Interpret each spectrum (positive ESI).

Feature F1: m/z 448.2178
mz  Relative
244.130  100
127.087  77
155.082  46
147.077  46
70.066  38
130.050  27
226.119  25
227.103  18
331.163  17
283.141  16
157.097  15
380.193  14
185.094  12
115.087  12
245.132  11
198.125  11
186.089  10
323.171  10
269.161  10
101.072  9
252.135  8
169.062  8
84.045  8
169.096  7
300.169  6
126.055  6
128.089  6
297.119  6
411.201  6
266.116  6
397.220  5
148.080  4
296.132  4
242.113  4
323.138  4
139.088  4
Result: Fragments with one fitting formula: 115.087 C5H11N2O+, 101.072 C4H9N2O+, 84.045 C4H6NO+, 70.066 C4H8N+. RT 1.8 min.

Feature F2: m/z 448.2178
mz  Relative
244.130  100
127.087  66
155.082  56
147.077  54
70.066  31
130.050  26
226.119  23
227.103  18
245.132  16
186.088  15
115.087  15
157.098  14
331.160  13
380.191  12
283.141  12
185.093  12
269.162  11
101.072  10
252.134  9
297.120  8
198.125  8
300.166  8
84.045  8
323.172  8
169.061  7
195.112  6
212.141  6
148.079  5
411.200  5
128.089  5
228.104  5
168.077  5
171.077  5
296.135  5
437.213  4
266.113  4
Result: Fragments with one fitting formula: 130.050 C5H8NO3+, 115.087 C5H11N2O+, 101.072 C4H9N2O+, 84.045 C4H6NO+, 70.066 C4H8N+. RT 1.8 min.

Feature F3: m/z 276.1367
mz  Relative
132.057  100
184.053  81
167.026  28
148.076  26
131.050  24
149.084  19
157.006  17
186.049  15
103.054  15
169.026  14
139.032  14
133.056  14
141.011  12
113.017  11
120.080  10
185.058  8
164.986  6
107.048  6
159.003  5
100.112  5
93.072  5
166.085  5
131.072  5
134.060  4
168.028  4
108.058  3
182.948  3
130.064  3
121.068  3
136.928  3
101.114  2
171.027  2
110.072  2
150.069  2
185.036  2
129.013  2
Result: Likely calcium adduct ion: CaC10H24N2O4+. RT 1.8 min.

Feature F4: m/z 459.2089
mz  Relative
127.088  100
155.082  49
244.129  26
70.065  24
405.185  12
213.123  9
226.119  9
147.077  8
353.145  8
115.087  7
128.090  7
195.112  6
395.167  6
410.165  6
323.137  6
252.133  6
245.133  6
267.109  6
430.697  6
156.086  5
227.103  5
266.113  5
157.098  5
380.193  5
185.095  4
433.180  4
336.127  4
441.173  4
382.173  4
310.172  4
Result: Fragments with one fitting formula: 115.087 C5H11N2O+, 70.065 C4H8N+. RT 1.9 min.

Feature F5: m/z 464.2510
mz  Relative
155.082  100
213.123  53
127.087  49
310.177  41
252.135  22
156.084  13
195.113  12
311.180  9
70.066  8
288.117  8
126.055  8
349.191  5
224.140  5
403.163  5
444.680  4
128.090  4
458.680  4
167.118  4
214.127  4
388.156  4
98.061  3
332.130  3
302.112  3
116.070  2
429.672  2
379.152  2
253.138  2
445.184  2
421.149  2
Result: Likely NCC(=O)N1CCCC1C(=O)N1CCCC1C(=O)N1CCCC1C(=O)N1CCCC1C(=O)O or a close isomer (C22H33N5O6, [M+H]+). Class: Polypeptides. RT 1.9 min.
Chance of each structure for C22H33N5O6 [M+H]+: NCC(=O)N1CCCC1C(=O)N1CCCC1C(=O)N1CCCC1C(=O)N1CCCC1C(=O)O, p=0.73; none of these, p=0.27
Assigned peaks: 70.066 C4H8N+; 126.055 C6H8NO2+; 127.087 C6H11N2O+; 155.082 C7H11N2O2+; 167.118 C9H15N2O+; 195.113 C10H15N2O2+; 213.123 C10H17N2O3+; 224.140 C11H18N3O2+; 252.135 C12H18N3O3+; 288.117 C11H18N3O6+ (loss of C11H16N2); 310.177 C15H24N3O4+ (loss of C7H10N2O2)

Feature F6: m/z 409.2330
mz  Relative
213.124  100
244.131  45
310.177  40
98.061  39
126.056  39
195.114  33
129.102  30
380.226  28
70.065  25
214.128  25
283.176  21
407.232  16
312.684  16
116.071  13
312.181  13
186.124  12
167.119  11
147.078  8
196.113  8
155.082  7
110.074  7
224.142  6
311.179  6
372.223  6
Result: Fragments with one fitting formula: 116.071 C5H10NO2+, 70.065 C4H8N+. Formula candidates: C21H33N2O6+ (81% of fragment height). RT 2.0 min.

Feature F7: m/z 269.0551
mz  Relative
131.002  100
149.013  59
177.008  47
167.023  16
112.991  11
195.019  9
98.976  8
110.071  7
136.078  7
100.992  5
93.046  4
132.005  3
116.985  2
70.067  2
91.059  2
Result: Likely metal adduct ion. RT 2.0 min.

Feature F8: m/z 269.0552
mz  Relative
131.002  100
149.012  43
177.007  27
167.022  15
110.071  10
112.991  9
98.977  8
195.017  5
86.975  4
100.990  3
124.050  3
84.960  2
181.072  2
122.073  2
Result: Likely metal adduct ion. RT 2.1 min.

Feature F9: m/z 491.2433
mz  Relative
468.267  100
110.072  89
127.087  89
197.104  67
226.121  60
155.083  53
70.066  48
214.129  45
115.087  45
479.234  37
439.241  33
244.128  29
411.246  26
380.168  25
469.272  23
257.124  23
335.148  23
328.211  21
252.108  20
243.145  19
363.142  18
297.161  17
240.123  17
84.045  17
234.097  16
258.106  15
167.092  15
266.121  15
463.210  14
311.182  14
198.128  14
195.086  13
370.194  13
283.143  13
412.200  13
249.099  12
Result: Losses from the precursor: C2H4 to 463.210, C6H12O6 to 311.182. Fragments with one fitting formula: 115.087 C5H11N2O+, 84.045 C4H6NO+, 70.066 C4H8N+. RT 2.1 min.

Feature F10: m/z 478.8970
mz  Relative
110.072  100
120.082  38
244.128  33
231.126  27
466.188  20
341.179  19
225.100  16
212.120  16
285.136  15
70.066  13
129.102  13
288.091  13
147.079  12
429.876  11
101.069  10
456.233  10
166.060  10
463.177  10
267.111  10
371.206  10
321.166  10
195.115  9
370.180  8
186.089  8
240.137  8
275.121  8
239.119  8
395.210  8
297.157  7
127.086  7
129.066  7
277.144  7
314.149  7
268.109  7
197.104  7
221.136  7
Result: Fragments with one fitting formula: 120.082 C8H10N+, 70.066 C4H8N+. RT 2.1 min.

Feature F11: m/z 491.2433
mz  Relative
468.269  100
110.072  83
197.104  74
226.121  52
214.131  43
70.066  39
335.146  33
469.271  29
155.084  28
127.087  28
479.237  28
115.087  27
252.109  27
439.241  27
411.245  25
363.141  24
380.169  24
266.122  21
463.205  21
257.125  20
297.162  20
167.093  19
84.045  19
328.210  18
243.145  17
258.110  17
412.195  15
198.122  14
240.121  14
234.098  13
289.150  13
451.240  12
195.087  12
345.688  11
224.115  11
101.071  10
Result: Fragments with one fitting formula: 115.087 C5H11N2O+, 101.071 C4H9N2O+, 84.045 C4H6NO+, 70.066 C4H8N+. RT 2.2 min.

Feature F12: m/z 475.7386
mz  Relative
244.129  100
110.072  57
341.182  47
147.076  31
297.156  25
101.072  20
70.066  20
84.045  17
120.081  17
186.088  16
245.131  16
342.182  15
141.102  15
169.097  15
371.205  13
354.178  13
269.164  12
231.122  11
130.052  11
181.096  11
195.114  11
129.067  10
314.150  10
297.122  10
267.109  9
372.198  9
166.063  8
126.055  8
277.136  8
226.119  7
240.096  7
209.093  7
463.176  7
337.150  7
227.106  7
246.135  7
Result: Fragments with one fitting formula: 147.076 C5H11N2O3+, 101.072 C4H9N2O+, 84.045 C4H6NO+, 70.066 C4H8N+. RT 2.2 min.

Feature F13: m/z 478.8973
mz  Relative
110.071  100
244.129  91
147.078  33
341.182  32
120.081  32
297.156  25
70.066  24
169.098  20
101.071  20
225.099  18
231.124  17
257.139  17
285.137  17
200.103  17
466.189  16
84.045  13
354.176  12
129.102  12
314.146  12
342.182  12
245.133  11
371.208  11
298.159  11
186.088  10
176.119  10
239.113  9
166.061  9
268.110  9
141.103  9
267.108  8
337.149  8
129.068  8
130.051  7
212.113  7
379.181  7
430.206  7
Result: Fragments with one fitting formula: 130.051 C5H8NO3+, 120.081 C8H10N+, 101.071 C4H9N2O+, 84.045 C4H6NO+, 70.066 C4H8N+. RT 2.2 min.

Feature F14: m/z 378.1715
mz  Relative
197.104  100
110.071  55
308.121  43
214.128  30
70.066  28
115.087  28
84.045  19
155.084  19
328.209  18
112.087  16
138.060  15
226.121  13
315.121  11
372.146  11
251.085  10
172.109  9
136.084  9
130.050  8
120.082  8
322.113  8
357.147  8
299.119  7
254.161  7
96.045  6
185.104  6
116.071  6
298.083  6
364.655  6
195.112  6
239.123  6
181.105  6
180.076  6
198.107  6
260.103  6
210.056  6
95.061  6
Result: Fragments with one fitting formula: 130.050 C5H8NO3+, 120.082 C8H10N+, 116.071 C5H10NO2+, 115.087 C5H11N2O+, 95.061 C5H7N2+, 84.045 C4H6NO+, 70.066 C4H8N+. RT 2.2 min.

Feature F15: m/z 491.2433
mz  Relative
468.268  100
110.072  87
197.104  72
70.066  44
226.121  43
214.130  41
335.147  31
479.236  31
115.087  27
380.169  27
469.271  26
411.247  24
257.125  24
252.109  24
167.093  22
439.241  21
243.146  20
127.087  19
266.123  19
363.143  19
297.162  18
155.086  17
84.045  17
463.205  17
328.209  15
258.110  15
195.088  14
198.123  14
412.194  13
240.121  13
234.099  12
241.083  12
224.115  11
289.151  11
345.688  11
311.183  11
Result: Losses from the precursor: C6H12O6 to 311.183. Fragments with one fitting formula: 155.086 C12H11+, 115.087 C5H11N2O+, 84.045 C4H6NO+, 70.066 C4H8N+. RT 2.2 min.

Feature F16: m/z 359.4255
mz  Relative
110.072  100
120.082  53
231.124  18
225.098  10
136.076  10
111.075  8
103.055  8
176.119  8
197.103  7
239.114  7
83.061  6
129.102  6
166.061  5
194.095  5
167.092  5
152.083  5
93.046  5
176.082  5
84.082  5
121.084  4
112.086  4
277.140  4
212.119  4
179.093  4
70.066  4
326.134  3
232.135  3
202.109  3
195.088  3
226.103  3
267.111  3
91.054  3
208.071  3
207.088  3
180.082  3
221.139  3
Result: Fragments with one fitting formula: 120.082 C8H10N+, 103.055 C8H7+, 83.061 C4H7N2+. RT 2.2 min.

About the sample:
Species: Homo sapiens
Acquired on: maXis
Material: saliva
Extract: methanol
Time: time point 7
Study: SEED - Saliva Metabolomics
Tags: SEED, Saliva
